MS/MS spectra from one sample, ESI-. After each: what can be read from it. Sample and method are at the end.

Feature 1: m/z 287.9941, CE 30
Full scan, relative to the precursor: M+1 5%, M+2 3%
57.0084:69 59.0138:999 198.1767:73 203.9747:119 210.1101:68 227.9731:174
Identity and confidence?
Mass differences fit C2H4O2 to 227.9731. Ranked ion formulas (unconfirmed): C8H8N3O5P2-, score 0.41. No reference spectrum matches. It comes off at 101 s.

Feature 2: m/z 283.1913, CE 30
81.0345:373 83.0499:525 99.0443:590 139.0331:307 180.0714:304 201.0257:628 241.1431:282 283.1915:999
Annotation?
Composition C16H27O4-; not identified further. A better scan would help confirm this. The spectrum may be mixed. It comes off at 101 s.

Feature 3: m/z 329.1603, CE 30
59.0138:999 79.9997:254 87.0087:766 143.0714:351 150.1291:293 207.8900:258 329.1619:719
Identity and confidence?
Composition C16H25O7-; not identified further. A better scan would help confirm this. Confidence 0.94. The spectrum may be mixed. It comes off at 99 s.
Peak assignments: 329.1619 = C16H25O7- precursor; 143.0714 = C7H11O3-; 87.0087 = C3H3O3-; 59.0138 = C2H3O2-

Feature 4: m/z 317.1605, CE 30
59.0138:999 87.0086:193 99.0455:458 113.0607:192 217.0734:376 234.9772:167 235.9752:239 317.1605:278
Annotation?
Best ion formula, uncertain: C15H25O7-. Confidence 0.84. The spectrum may be mixed. It comes off at 102 s.
Peak assignments: 317.1605 = C15H25O7- precursor; 113.0607 = C6H9O2-; 99.0455 = C5H7O2-; 87.0086 = C3H3O3-; 59.0138 = C2H3O2-

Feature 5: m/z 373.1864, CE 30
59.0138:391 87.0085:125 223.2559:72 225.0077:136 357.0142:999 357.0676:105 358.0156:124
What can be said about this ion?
Best ion formula, uncertain: C18H29O8-. A better scan would help confirm this. Much of the strong signal is not assigned to this ion. The spectrum may be mixed. It comes off at 102 s.

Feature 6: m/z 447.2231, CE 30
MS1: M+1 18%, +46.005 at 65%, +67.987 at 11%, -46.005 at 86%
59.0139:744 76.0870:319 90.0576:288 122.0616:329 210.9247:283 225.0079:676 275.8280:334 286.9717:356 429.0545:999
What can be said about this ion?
Best ion formula, uncertain: C21H35O10-. A better scan would help confirm this. Much of the strong signal is not assigned to this ion. It comes off at 103 s.

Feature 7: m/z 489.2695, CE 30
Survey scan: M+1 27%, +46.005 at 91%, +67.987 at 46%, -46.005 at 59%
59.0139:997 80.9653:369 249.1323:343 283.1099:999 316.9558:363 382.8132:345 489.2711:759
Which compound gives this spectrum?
Best ion formula, uncertain: C24H41O10-. Another ion of the same compound would help confirm this. It comes off at 100 s.

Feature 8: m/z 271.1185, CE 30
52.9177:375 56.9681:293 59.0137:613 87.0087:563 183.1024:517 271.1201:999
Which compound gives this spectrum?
Best ion formula, uncertain: C13H19O6-. Confidence 0.84. The spectrum may be mixed. It comes off at 101 s.
Peak assignments: 271.1201 = C13H19O6- precursor; 183.1024 = C10H15O3-; 87.0087 = C3H3O3-; 59.0137 = C2H3O2-

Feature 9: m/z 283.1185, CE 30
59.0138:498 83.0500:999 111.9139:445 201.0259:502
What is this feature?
Best ion formula, uncertain: C14H19O6-. Confidence 0.76. The spectrum may be mixed. It comes off at 99 s.
Peak assignments: 83.0500 = C5H7O-; 59.0138 = C2H3O2-

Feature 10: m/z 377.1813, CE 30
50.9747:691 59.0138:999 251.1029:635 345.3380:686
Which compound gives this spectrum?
Best ion formula, uncertain: C17H29O9-. Much of the strong signal is not assigned to this ion. The spectrum may be mixed. It comes off at 100 s.

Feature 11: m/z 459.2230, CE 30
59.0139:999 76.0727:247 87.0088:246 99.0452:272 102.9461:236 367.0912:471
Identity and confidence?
Best ion formula, uncertain: C22H35O10-. A better scan would help confirm this. Confidence 0.73. The spectrum may be mixed. It comes off at 100 s.
Peak assignments: 99.0452 = C5H7O2-; 87.0088 = C3H3O3-; 59.0139 = C2H3O2-

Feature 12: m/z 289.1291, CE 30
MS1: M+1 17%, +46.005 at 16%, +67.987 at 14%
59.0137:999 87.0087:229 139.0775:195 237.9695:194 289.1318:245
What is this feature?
Best ion formula, uncertain: C13H21O7-. Confidence 0.64. It comes off at 102 s.
Peak assignments: 289.1318 = C13H21O7- precursor; 139.0775 = C8H11O2-; 87.0087 = C3H3O3-; 59.0137 = C2H3O2-

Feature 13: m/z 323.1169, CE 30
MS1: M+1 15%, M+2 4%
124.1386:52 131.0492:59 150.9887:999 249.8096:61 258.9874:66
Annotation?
Ranked ion formulas (unconfirmed): C13H23O7S-, score 0.49. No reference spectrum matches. It comes off at 102 s.

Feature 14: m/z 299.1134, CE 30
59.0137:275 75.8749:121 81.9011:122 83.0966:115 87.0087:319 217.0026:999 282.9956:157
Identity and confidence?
Best ion formula, uncertain: C14H19O7-. Another ion of the same compound would help confirm this. The spectrum may be mixed. It comes off at 99 s.

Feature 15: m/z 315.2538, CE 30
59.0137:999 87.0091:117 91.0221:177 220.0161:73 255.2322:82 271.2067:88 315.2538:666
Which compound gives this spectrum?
Best ion formula, uncertain: C18H35O4-. Confidence 0.81. The spectrum may be mixed. It comes off at 101 s.
Peak assignments: 315.2538 = C18H35O4- precursor; 255.2322 = C16H31O2-; 87.0091 = C3H3O3-; 59.0137 = C2H3O2-

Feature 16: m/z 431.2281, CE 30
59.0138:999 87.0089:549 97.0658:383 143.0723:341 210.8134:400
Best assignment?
Best ion formula, uncertain: C21H35O9-. Confidence 0.85. The spectrum may be mixed. It comes off at 101 s.
Peak assignments: 143.0723 = C7H11O3-; 97.0658 = C6H9O-; 87.0089 = C3H3O3-; 59.0138 = C2H3O2-

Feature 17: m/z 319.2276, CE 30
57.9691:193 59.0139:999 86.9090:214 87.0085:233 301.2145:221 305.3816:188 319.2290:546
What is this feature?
C20H31O3-; most likely C20H32O3 as [M-H]-. No structure assigned. A better scan would help confirm this. Confidence 0.83. The spectrum may be mixed. It comes off at 99 s.
Peak assignments: 319.2290 = C20H31O3- precursor; 87.0085 = C3H3O3-; 59.0139 = C2H3O2-

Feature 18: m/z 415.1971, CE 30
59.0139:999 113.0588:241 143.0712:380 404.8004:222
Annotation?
Best ion formula, uncertain: C20H31O9-. A better scan would help confirm this. Confidence 0.85. The spectrum may be mixed. It comes off at 101 s.
Peak assignments: 143.0712 = C7H11O3-; 59.0139 = C2H3O2-

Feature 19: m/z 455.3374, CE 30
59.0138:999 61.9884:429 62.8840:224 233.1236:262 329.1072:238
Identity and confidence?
Best ion formula, uncertain: C26H47O6-. A better scan would help confirm this. Much of the strong signal is not assigned to this ion. The spectrum may be mixed. It comes off at 101 s.

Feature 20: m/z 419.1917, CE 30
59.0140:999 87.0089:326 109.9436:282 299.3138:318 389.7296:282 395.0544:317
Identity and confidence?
Best ion formula, uncertain: C19H31O10-. Confidence 0.81. The spectrum may be mixed. It comes off at 100 s.
Peak assignments: 87.0089 = C3H3O3-; 59.0140 = C2H3O2-

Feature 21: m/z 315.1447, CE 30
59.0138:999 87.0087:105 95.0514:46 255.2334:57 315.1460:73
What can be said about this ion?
Best ion formula, uncertain: C15H23O7-. A better scan would help confirm this. Confidence 0.77. The spectrum may be mixed. It comes off at 102 s.
Peak assignments: 315.1460 = C15H23O7- precursor; 87.0087 = C3H3O3-; 59.0138 = C2H3O2-

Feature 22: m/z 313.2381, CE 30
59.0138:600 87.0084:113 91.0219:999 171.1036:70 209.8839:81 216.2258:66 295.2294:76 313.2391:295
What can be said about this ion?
Composition C18H33O4-; not identified further. A better scan would help confirm this. The spectrum may be mixed. It comes off at 101 s.

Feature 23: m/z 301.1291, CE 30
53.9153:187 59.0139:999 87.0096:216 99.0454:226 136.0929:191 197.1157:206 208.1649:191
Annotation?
Best ion formula, uncertain: C14H21O7-. A better scan would help confirm this. Confidence 0.89. The spectrum may be mixed. It comes off at 101 s.
Peak assignments: 99.0454 = C5H7O2-; 87.0096 = C3H3O3-; 59.0139 = C2H3O2-

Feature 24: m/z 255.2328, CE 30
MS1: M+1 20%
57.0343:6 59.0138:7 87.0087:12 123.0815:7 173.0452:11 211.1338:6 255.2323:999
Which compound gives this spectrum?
C16H31O2-; most likely C16H32O2 as [M-H]-. No structure assigned. It comes off at 102 s.

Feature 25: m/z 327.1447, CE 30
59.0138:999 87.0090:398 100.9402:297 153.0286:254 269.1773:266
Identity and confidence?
Best ion formula, uncertain: C16H23O7-. Confidence 0.90. The spectrum may be mixed. It comes off at 100 s.
Peak assignments: 87.0090 = C3H3O3-; 59.0138 = C2H3O2-

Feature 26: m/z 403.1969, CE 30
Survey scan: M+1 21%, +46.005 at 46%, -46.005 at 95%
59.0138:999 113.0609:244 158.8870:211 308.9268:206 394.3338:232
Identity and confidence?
Best ion formula, uncertain: C19H31O9-. Confidence 0.85. It comes off at 102 s.
Peak assignments: 113.0609 = C6H9O2-; 59.0138 = C2H3O2-

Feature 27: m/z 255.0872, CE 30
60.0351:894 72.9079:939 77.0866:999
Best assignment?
Best ion formula, uncertain: C12H15O6-. A better scan would help confirm this. The spectrum may be mixed. It comes off at 100 s.

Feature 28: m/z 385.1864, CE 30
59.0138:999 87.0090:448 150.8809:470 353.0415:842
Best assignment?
Best ion formula, uncertain: C19H29O8-. Confidence 0.54. The spectrum may be mixed. It comes off at 102 s.
Peak assignments: 87.0090 = C3H3O3-; 59.0138 = C2H3O2-

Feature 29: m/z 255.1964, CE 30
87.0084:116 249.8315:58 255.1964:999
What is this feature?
Composition C15H27O3-; not identified further. A better scan would help confirm this. Confidence 0.94. The spectrum may be mixed. It comes off at 101 s.
Peak assignments: 255.1964 = C15H27O3- precursor; 87.0084 = C3H3O3-

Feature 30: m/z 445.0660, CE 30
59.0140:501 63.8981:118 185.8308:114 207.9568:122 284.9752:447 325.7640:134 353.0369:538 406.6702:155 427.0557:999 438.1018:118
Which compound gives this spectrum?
Reads as metal adduct ion. Confidence 0.51. The spectrum may be mixed. It comes off at 100 s.

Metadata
Acquired on: Thermo Orbitrap ID-X Tribrid
Study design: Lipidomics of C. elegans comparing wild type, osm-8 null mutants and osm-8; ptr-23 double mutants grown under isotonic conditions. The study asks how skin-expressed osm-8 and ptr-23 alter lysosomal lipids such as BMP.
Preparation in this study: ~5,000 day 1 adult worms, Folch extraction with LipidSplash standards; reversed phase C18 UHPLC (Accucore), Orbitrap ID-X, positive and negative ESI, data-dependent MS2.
This injection: run type: pooled QC; method: negative mode lipidomics, C18; chromatography: Reversed phase; Thermo Accucore Vanquish C18+ UHPLC (100 x 2.1mm, 1.5um); material: Worms
Title: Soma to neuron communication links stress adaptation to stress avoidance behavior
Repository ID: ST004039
